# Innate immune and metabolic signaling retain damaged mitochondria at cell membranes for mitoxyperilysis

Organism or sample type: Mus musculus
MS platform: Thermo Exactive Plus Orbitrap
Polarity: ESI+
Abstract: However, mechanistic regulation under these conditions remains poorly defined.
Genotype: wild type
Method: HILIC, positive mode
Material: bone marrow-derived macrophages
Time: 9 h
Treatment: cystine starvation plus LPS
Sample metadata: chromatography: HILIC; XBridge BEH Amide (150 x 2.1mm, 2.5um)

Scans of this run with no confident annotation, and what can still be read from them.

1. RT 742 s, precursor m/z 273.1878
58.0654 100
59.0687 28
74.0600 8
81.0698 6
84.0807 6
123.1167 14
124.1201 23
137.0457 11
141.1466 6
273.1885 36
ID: Ion C14H26NO4+, likely [M+H]+ of C14H25NO4; structure open. What was isolated is the M+1 isotope of that ion. Estimated probability 0.91.

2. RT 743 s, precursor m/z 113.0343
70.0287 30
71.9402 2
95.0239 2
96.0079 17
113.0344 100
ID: Likely Uracil, O=c1cc[nH]c(=O)[nH]1 (C4H4N2O2, [M+H]+). Estimated probability 0.80.
Annotated peaks: 70.0287 C3H4NO+ (loss of HNCO) | 95.0239 C4H3N2O+ (loss of H2O) | 96.0079 C4H2NO2+ (loss of NH3) | 113.0344 C4H5N2O2+ precursor
Ranked candidates for C4H4N2O2 [M+H]+: Uracil, O=c1cc[nH]c(=O)[nH]1, p=0.80 | none of these, p=0.20

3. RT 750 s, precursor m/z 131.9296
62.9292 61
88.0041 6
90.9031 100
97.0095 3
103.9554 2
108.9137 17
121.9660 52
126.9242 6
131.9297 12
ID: Reads as inorganic or metal-containing ion. Estimated probability 0.80.

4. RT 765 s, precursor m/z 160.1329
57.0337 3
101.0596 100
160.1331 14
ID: Tentatively Propionylcholine, CCC(=O)OCC[N+](C)(C)C (C8H18NO2, [M]+). Estimated probability 0.62.
Annotated peaks: 101.0596 C5H9O2+ (loss of C3H9N) | 160.1331 C8H18NO2+ precursor
Ranked candidates for C8H18NO2 [M]+: Propionylcholine, CCC(=O)OCC[N+](C)(C)C, p=0.62 | none of these, p=0.38

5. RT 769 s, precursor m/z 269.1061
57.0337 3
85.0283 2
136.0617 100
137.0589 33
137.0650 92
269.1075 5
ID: Likely Adenosine, Nc1ncnc2c1ncn2C1OC(CO)C(O)C1O or a close isomer (C10H13N5O4, [M+H]+). What was isolated is the M+1 isotope of that ion. Estimated probability 0.71.

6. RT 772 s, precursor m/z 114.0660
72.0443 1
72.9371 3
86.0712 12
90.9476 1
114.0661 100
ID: Ion C4H8N3O+, likely [M+H]+ of C4H7N3O; structure open. Estimated probability 0.86.
Annotated peaks: 72.0443 C3H6NO+ (loss of CH2N2) | 86.0712 C3H8N3+ (loss of CO) | 114.0661 C4H8N3O+ precursor
Ranked candidates: Creatinine, CN1CC(=O)NC1=N as [M+H]+, p=0.30 | Creatine, CN(CC(=O)O)C(=N)N as [M+H-H2O]+, p=0.18 | Cc1[nH]c(N)nc1O as [M+H]+ (in silico), p=0.06 | none of these, p=0.46

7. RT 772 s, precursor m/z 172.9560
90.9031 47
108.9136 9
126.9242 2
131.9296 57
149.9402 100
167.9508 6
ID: Reads as inorganic or metal-containing ion. Estimated probability 0.80.

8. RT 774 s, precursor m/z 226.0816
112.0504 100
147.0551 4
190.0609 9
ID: Tentatively Ancitabine, N=c1ccn2c(n1)OC1C(O)C(CO)OC12 (C9H11N3O4, [M+H]+). Estimated probability 0.60.
Annotated peaks: 112.0504 C4H6N3O+ (loss of C5H6O3) | 147.0551 C8H7N2O+ (loss of CH5NO3) | 190.0609 C9H8N3O2+ (loss of 2 H2O)
Ranked candidates for C9H11N3O4 [M+H]+: Ancitabine, N=c1ccn2c(n1)OC1C(O)C(CO)OC12, p=0.60 | 3'-deoxy-3',4'-didehydro-cytidine, Nc1ccn(C2OC(CO)=CC2O)c(=O)n1, p=0.08 | N=c1ccn2c(n1)OCC1C(O)C(O)OC12, p=0.08 | N=c1ccn2c(n1)OC1C(CO)C(O)OC12, p=0.07 | none of these, p=0.17

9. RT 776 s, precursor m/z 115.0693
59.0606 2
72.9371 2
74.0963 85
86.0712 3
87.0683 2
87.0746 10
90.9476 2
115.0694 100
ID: The ion is C4H8N3O+. What was isolated is the M+1 isotope of that ion. The spectrum may be mixed.

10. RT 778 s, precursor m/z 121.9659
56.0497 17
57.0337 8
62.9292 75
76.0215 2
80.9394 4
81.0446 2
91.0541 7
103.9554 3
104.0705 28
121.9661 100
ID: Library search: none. Formula: undetermined.

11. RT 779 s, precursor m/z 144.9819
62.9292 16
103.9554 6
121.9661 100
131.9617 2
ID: Reads as inorganic or metal-containing ion. Estimated probability 0.80.

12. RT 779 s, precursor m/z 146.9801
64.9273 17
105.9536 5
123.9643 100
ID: Probably not a sample metabolite as such: magnesium adduct ion, MgC2H4N2O2Cl+. Estimated probability 0.69.

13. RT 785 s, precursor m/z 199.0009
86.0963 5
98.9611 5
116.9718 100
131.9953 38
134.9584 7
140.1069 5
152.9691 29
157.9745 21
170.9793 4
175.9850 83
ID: Reads as inorganic or metal-containing ion. Estimated probability 0.80.

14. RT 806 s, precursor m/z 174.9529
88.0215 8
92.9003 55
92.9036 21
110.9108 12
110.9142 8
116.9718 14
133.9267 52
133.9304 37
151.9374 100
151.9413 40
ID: Reads as inorganic or metal-containing ion. Estimated probability 0.80.

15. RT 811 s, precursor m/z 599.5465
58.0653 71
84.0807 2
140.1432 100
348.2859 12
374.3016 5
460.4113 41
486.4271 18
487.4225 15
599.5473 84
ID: Tentative composition C35H67N8+. Estimated probability 0.70.
Annotated peaks: 58.0653 C3H8N+ | 140.1432 C9H18N+ | 348.2859 C18H34N7+ | 374.3016 C20H36N7+ | 460.4113 C26H50N7+ (loss of C9H17N) | 486.4271 C28H52N7+ (loss of C7H15N) | 487.4225 C27H51N8+ (loss of C8H16) | 599.5473 C35H67N8+ precursor
Ranked candidates for C35H66N8 [M+H]+: CC(C)(C)CC(C)(C)Nc1nc2nc(n1)N(C1CC(C)(C)NC(C)(C)C1)CCCCCCN2C1CC(C)(C)NC(C)(C)C1, p=0.16 | Cc1nc(NC2CCCCC2)nc(N(CCCCCCN(C)C2CC(C)(C)NC(C)(C)C2)C2CC(C)(C)NC(C)(C)C2)n1, p=0.10 | none of these, p=0.74

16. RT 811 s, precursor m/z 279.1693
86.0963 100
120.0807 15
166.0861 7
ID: Tentatively H-Leu-Phe-OH, CC(C)CC(N)C(=O)NC(Cc1ccccc1)C(=O)O or a related isomer (C15H22N2O3, [M+H]+). Estimated probability 0.53.
Annotated peaks: 86.0963 C5H12N+ (loss of C10H11NO3) | 120.0807 C8H10N+ (loss of C7H13NO3) | 166.0861 C9H12NO2+ (loss of C6H11NO)
Ranked candidates for C15H22N2O3 [M+H]+: H-Leu-Phe-OH, CC(C)CC(N)C(=O)NC(Cc1ccccc1)C(=O)O, p=0.53 | H-Ile-Phe, CCC(C)C(N)C(=O)NC(Cc1ccccc1)C(=O)O, p=0.06 | none of these, p=0.41

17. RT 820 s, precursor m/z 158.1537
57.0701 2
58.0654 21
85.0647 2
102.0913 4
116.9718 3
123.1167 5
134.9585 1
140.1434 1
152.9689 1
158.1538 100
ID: Likely 2,2,6,6-Tetramethyl-4-piperidinol, CC1(C)CC(O)CC(C)(C)N1 (C9H19NO, [M+H]+). Estimated probability 0.76.
Annotated peaks: 57.0701 C4H9+ (loss of C5H11NO) | 58.0654 C3H8N+ (loss of C6H12O) | 85.0647 C5H9O+ (loss of C4H11N) | 102.0913 C5H12NO+ (loss of C4H8) | 123.1167 C9H15+ (loss of H2O + NH3) | 158.1538 C9H20NO+ precursor
Ranked candidates for C9H19NO [M+H]+: 2,2,6,6-Tetramethyl-4-piperidinol, CC1(C)CC(O)CC(C)(C)N1, p=0.76 | none of these, p=0.24

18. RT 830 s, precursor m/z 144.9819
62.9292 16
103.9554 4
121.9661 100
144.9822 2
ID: Reads as inorganic or metal-containing ion. Estimated probability 0.80.

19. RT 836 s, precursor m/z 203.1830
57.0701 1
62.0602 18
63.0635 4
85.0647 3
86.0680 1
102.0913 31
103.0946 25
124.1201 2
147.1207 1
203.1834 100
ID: The ion is C11H24NO2+. What was isolated is the M+1 isotope of that ion. Estimated probability 0.98.

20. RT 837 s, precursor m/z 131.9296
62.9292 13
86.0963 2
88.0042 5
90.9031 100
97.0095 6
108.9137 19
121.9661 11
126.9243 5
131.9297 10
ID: Reads as inorganic or metal-containing ion. Estimated probability 0.80.

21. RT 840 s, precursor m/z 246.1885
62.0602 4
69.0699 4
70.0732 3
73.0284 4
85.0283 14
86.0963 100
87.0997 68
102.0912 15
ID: Ion C12H25N2O3+, likely [M+H]+ of C12H24N2O3; structure open. What was isolated is the M+1 isotope of that ion. Estimated probability 0.93.

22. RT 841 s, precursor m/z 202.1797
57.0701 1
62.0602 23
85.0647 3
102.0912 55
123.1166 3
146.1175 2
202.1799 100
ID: Likely 4-Hydroxy-1-(2-hydroxyethyl)-2,2,6,6-tetramethylpiperidine, CC1(C)CC(O)CC(C)(C)N1CCO (C11H23NO2, [M+H]+). Likely class: Piperidines. Estimated probability 0.78.
Annotated peaks: 62.0602 C2H8NO+ (loss of C9H16O) | 85.0647 C5H9O+ (loss of C6H15NO) | 102.0912 C5H12NO+ (loss of C6H12O) | 123.1166 C9H15+ (loss of C2H9NO2) | 202.1799 C11H24NO2+ precursor
Ranked candidates for C11H23NO2 [M+H]+: 4-Hydroxy-1-(2-hydroxyethyl)-2,2,6,6-tetramethylpiperidine, CC1(C)CC(O)CC(C)(C)N1CCO, p=0.78 | 1-(2-hydroxyethyl)-2,2,5,6-tetramethylpiperidin-4-ol, CC1C(O)CC(C)(C)N(CCO)C1C, p=0.04 | 1-(2-hydroxyethyl)-2,2,5,5-tetramethylpiperidin-4-ol, CC1(C)CN(CCO)C(C)(C)CC1O, p=0.04 | none of these, p=0.14

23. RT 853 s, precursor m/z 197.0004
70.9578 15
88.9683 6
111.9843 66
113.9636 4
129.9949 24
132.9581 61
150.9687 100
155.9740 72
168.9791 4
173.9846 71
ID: Reads as inorganic or metal-containing ion. Estimated probability 0.80.

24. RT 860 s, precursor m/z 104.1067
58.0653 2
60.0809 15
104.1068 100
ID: Likely Choline, C[N+](C)(C)CCO (C5H14NO, [M]+). Estimated probability 0.74.
Annotated peaks: 58.0653 C3H8N+ dimethyliminium | 60.0809 C3H10N+ protonated trimethylamine | 104.1068 C5H14NO+ precursor
Ranked candidates for C5H14NO [M]+: Choline, C[N+](C)(C)CCO, p=0.74 | none of these, p=0.26

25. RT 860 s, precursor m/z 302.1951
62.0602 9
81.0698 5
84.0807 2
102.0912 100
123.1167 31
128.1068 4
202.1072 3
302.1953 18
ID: Tentatively CC1(C)CC(OC(=O)CCC(=O)O)CC(C)(C)N1CCO (C15H27NO5, [M+H]+). Estimated probability 0.65.
Annotated peaks: 62.0602 C2H8NO+ | 81.0698 C6H9+ | 102.0912 C5H12NO+ | 123.1167 C9H15+ (loss of C6H13NO5) | 128.1068 C7H14NO+ (loss of C8H14O4) | 302.1953 C15H28NO5+ precursor
Ranked candidates for C15H27NO5 [M+H]+: CC1(C)CC(OC(=O)CCC(=O)O)CC(C)(C)N1CCO, p=0.65 | CC1(C)CC(O)CC(C)(C)N1CCOC(=O)CCC(=O)O, p=0.05 | CCON1C(C)(C)CC(OC(=O)CCC(=O)O)CC1(C)C, p=0.04 | CC(O)N1C(C)(C)CC(OC(=O)CCC(=O)O)CC1(C)C, p=0.03 | none of these, p=0.23

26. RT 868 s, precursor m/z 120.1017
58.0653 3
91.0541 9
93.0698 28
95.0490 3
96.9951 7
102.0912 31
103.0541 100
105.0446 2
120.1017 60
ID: Ion C5H14NO2+, likely [M+H]+ of C5H13NO2; structure open.

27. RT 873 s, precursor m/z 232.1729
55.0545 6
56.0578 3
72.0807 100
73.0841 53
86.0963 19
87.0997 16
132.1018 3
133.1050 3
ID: Ion C11H23N2O3+, likely [M+H]+ of C11H22N2O3; structure open. What was isolated is the M+1 isotope of that ion. Estimated probability 0.93.

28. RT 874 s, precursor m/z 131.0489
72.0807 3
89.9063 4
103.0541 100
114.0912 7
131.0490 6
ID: Likely Cinnamic acid, O=C(O)C=Cc1ccccc1 (C9H8O2, [M+H-H2O]+). Estimated probability 0.74.
Annotated peaks: 103.0541 C8H7+ (loss of CO) | 131.0490 C9H7O+ precursor
Ranked candidates for C9H8O2 [M+H-H2O]+: Cinnamic acid, O=C(O)C=Cc1ccccc1, p=0.74 | none of these, p=0.26

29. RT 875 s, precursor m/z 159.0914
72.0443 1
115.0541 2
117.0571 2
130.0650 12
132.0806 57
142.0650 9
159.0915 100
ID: Ion C10H11N2+, likely [M+H]+ of C10H10N2; structure open. Estimated probability 0.81.
Annotated peaks: 130.0650 C9H8N+ (loss of CH3N) | 132.0806 C9H10N+ (loss of HCN) | 142.0650 C10H8N+ (loss of NH3) | 159.0915 C10H11N2+ precursor
Ranked candidates for C10H10N2 [M+H]+: 1,2,3,4-tetrahydropyrrolo[2,3-b]indole, c1ccc2c3c([nH]c2c1)NCC3, p=0.15 | none of these, p=0.85

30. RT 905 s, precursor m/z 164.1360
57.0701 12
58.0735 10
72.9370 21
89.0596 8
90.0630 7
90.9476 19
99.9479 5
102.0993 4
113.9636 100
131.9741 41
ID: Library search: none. Formula: undetermined.
